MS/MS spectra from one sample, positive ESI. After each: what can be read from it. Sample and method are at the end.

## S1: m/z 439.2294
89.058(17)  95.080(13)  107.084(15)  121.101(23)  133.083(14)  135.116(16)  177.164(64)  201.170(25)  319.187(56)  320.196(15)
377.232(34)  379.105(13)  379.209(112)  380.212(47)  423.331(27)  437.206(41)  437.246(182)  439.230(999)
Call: Tentative composition C21H36NaO8+. A better scan would help confirm this. Elutes at 340 s.

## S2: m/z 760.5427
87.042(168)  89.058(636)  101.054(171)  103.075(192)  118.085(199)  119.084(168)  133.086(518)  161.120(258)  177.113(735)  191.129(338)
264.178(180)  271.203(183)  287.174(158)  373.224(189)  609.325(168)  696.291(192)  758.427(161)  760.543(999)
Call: Low-mass fragments fit 119.084 C9H11+, 118.085 C5H12NO2+, 89.058 C4H9O2+. Often a marker: 89.058 (polyethylene glycol unit); isomers are possible. Elutes at 340 s.

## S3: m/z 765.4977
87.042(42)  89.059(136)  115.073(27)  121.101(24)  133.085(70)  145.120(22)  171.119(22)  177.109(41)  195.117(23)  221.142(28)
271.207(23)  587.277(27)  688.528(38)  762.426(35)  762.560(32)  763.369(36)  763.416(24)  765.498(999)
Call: Low-mass fragments fit 133.085 C6H13O3+, 121.101 C9H13+, 89.059 C4H9O2+. Often a marker: 133.085 (polyethylene glycol unit), 89.059 (polyethylene glycol unit); isomers are possible. Elutes at 341 s.

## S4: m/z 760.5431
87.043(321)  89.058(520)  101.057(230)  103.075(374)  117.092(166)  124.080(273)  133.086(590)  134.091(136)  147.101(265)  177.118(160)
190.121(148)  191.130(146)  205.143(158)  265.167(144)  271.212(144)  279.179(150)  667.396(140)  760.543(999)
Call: Low-mass fragments fit 147.101 C7H15O3+, 133.086 C6H13O3+, 103.075 C5H11O2+, 89.058 C4H9O2+, 87.043 C4H7O2+. Often a marker: 133.086 (polyethylene glycol unit), 89.058 (polyethylene glycol unit); isomers are possible. Elutes at 341 s.

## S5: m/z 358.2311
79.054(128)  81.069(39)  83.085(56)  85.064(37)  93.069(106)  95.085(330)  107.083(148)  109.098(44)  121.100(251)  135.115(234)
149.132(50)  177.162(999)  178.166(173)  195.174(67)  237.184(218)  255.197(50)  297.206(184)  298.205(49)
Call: Low-mass fragments fit 149.132 C11H17+, 121.100 C9H13+, 95.085 C7H11+, 93.069 C7H9+, 83.085 C6H11+, 79.054 C6H7+. Elutes at 341 s.

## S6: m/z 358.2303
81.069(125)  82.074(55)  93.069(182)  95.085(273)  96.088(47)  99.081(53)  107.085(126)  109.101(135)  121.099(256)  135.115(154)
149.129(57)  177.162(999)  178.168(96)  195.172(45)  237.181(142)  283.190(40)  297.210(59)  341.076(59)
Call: Low-mass fragments fit 109.101 C8H13+, 107.085 C8H11+, 95.085 C7H11+, 93.069 C7H9+, 81.069 C6H9+. Elutes at 342 s.

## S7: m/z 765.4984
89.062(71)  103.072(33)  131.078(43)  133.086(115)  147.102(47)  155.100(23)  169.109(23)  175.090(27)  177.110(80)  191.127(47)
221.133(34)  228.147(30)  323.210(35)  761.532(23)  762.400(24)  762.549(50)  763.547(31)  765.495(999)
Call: Low-mass fragments fit 133.086 C6H13O3+. Often a marker: 133.086 (polyethylene glycol unit); isomers are possible. Elutes at 342 s.

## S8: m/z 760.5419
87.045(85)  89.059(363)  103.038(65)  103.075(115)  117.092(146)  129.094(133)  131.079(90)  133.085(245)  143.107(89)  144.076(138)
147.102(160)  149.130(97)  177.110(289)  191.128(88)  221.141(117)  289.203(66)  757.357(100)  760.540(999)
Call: Low-mass fragments fit 147.102 C7H15O3+, 133.085 C6H13O3+, 103.038 C4H7O3+, 89.059 C4H9O2+. Often a marker: 133.085 (polyethylene glycol unit), 89.059 (polyethylene glycol unit); isomers are possible. Elutes at 342 s.

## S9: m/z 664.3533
89.058(344)(C4H9O2+)  103.074(138)(C5H11O2+)  133.085(468)(C6H13O3+)  144.076(138)  147.100(140)(C7H15O3+)  171.120(187)  177.111(246)  191.126(175)(C9H19O4+)  227.179(999)  228.182(144)
287.197(217)(C19H27O2+)  327.203(131)(C17H29NO5+•)  341.215(165)(C15H33O8+)  347.221(196)(C21H31O4+)  587.303(630)(C29H47O12+ (C2H7NO2 lost))  588.314(211)(C29H48O12+•)  609.290(182)  664.351(168)(precursor)
Call: Tentative composition C31H54NO14+. This ion alone may not settle the call. (p = 0.79). Elutes at 343 s.

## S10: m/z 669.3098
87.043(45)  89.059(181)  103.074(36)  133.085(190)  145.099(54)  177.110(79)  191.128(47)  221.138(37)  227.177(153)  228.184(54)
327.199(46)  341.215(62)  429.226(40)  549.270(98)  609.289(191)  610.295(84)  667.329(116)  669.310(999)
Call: Low-mass fragments fit 89.059 C4H9O2+, 87.043 C4H7O2+. Often a marker: 89.059 (polyethylene glycol unit); isomers are possible. Elutes at 344 s.

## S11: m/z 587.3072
87.044(165)(C4H7O2+)  89.059(564)(C4H9O2+)  124.079(181)  133.085(684)(C6H13O3+)  144.077(130)  145.098(138)  147.099(184)  171.116(113)(C13H15+)  177.112(187)  185.130(149)
191.125(181)  227.179(999)(C17H23+)  228.181(176)  271.206(112)  287.197(237)(C19H27O2+)  345.236(115)  525.303(113)(C28H45O9+ (CH2O3 lost))  584.273(115)
Call: Tentative composition C29H47O12+. A better scan would help confirm this. (p = 0.79). Elutes at 344 s.

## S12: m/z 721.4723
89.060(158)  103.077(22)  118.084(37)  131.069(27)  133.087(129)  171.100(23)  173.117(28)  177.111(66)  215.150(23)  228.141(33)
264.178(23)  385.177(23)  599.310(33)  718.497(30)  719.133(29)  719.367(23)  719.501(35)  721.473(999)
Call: Tentative composition C37H69O13+. Elutes at 344 s.

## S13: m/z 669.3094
89.060(84)(C4H9O2+)  103.076(26)  117.090(26)(C6H13O2+)  133.084(126)(C6H13O3+)  147.101(31)(C7H15O3+)  177.111(49)  191.126(52)(C9H19O4+)  227.178(130)(C17H23+)  228.177(26)  327.198(32)(C14H31O8+)
341.212(34)(C15H33O8+)  429.229(40)(C18H37O11+)  489.249(31)(C20H41O13+ (C11H9NaO lost))  549.263(65)  609.289(174)(C31H45O12+ (H5NaO2 lost))  610.295(38)  667.330(94)  669.310(999)(precursor)
Call: Tentative composition C31H50NaO14+. (p = 0.71). Elutes at 345 s.

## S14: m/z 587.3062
89.059(524)(C4H9O2+)  95.084(131)  103.073(123)  119.086(116)  131.086(140)  133.084(517)(C6H13O3+)  144.075(132)  147.099(229)  161.127(115)  177.111(168)
185.133(118)  191.126(242)(C9H19O4+)  227.178(999)(C17H23+)  287.200(340)(C19H27O2+)  525.305(121)(C28H45O9+ (CH2O3 lost))  584.880(176)  585.297(111)  585.365(111)
Call: Tentative composition C29H47O12+. (p = 0.57). Elutes at 345 s.

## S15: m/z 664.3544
89.059(279)(C4H9O2+)  95.083(87)  119.083(92)  129.070(87)(C10H9+)  133.084(318)(C6H13O3+)  171.115(138)(C13H15+)  177.111(203)  227.179(999)(C17H23+)  228.181(219)  287.203(242)
288.199(85)  347.223(129)(C24H29NO+•)  527.289(111)  587.305(647)(C29H47O12+ (C2H7NO2 lost))  588.307(198)  609.294(133)(C27H47NO14+•)  661.751(88)  664.356(140)(precursor)
Call: Tentative composition C31H54NO14+. This ion alone may not settle the call. (p = 0.75). Elutes at 345 s.

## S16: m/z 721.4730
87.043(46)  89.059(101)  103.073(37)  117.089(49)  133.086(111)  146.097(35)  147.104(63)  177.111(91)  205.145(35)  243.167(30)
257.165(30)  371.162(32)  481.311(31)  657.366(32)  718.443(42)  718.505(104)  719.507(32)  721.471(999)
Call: Low-mass fragments fit 133.086 C6H13O3+, 89.059 C4H9O2+, 87.043 C4H7O2+. Often a marker: 133.086 (polyethylene glycol unit), 89.059 (polyethylene glycol unit); isomers are possible. Elutes at 345 s.

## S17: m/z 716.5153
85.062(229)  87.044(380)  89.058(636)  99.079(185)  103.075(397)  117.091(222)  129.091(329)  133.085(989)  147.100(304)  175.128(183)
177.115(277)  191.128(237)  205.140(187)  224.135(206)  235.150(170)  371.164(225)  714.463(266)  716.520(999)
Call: Low-mass fragments fit 129.091 C7H13O2+, 117.091 C6H13O2+, 89.058 C4H9O2+, 87.044 C4H7O2+. Often a marker: 89.058 (polyethylene glycol unit); isomers are possible. Elutes at 345 s.

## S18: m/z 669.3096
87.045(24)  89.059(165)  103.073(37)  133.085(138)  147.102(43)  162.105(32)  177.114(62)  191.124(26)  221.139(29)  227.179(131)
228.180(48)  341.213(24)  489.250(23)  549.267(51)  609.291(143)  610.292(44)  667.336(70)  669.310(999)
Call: Tentative composition C31H50NaO14+. A better scan would help confirm this. Elutes at 345 s.

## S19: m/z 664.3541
87.043(86)(C4H7O2+)  89.059(248)  121.102(88)  129.069(86)(C10H9+)  133.084(215)  147.102(99)  171.118(155)  177.113(225)  185.134(89)  227.178(999)(C17H23+)
228.181(122)  287.199(220)(C19H27O2+)  347.219(123)  527.304(98)(C37H39N2O+ (C2H7N3O4 lost))  587.306(797)(C33H41N5O5+•)  588.310(217)  609.287(101)(C35H39N5O5+•)  664.354(150)
Call: Tentative composition C39H46N5O5+. A better scan would help confirm this. (p = 0.68). Elutes at 346 s.

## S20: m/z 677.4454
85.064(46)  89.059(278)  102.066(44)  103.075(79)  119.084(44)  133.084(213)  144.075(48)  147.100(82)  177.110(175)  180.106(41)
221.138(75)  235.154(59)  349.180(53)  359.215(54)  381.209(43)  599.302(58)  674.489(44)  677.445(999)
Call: Low-mass fragments fit 144.075 C5H10N3O2+, 89.059 C4H9O2+. Often a marker: 89.059 (polyethylene glycol unit); isomers are possible. Elutes at 346 s.

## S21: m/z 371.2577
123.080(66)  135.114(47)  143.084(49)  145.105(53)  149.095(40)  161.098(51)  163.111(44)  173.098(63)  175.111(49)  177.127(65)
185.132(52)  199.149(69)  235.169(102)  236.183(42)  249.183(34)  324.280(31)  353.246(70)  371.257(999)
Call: [M+H]+ of C24H34O3, probably CC(CCC(=O)O)C1CCC2C3=CC=C4CC(=O)CCC4(C)C3CCC21C. Elutes at 346 s.

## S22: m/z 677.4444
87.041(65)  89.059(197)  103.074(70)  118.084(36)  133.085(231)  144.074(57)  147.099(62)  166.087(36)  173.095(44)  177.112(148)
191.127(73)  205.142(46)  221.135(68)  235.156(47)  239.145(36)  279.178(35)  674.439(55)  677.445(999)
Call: Low-mass fragments fit 89.059 C4H9O2+. Often a marker: 89.059 (polyethylene glycol unit); isomers are possible. Elutes at 346 s.

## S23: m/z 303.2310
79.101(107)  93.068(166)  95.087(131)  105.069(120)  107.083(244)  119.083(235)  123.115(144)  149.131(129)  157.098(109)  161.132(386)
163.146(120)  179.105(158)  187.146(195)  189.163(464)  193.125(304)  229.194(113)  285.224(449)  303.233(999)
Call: Low-mass fragments fit 163.146 C12H19+, 161.132 C12H17+, 149.131 C11H17+, 123.115 C9H15+, 105.069 C8H9+. Elutes at 346 s.

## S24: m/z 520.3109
89.059(633)(C4H9O2+)  109.100(270)(C8H13+)  119.087(328)  133.085(848)(C6H13O3+)  147.117(495)(C11H15+)  161.129(256)  162.105(287)  177.109(267)  203.179(997)(C15H23+)  263.200(495)(C17H27O2+)
323.218(388)(C19H31O4+ (C6H15NO6 lost))  381.269(283)  383.244(999)(C24H33NO3+•)  403.244(274)(C24H35O5+ (CH11NO5 lost))  441.285(401)  443.262(870)(C23H39O8+ (C2H7NO2 lost))  463.263(307)  518.329(307)
Call: Tentative composition C25H46NO10+. A better scan would help confirm this. (p = 0.81). Elutes at 347 s.

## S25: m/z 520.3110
79.054(220)(C6H7+)  89.059(294)(C4H9O2+)  95.085(160)(C7H11+)  107.084(160)(C8H11+)  119.084(256)(C9H11+)  133.087(385)  147.114(581)  161.133(237)  177.111(302)  203.179(999)(C15H23+)
263.198(370)(C17H27O2+)  323.222(354)(C22H29NO+•)  383.244(638)(C24H33NO3+•)  403.247(150)(C24H35O5+ (CH11NO5 lost))  441.288(253)  443.266(704)  444.268(253)  463.267(174)
Call: Tentative composition C25H46NO10+. A better scan would help confirm this. (p = 0.79). Elutes at 348 s.

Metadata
Sample origin: Homo sapiens
Mass spectrometer: maXis
Study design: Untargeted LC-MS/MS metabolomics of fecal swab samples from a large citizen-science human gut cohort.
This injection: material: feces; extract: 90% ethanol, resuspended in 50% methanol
Title: AmericanGut3K dataset
